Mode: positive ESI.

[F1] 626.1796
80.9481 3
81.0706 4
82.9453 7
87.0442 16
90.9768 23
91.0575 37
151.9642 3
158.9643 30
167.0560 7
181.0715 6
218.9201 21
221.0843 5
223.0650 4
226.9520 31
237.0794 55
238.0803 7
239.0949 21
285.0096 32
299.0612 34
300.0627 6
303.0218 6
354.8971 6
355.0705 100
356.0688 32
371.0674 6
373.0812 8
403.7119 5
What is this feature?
Likely siloxane background ion. A better scan would help confirm this. Confidence 0.93. Elutes at 12.1 min.

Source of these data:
Acquired on: Q Exactive
Study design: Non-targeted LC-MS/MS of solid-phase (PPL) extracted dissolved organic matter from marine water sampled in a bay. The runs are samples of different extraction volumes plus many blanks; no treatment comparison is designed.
Run type: blank
Method: positive mode
Study: Marine DOM Hawaii K-Bay Survey
Tags: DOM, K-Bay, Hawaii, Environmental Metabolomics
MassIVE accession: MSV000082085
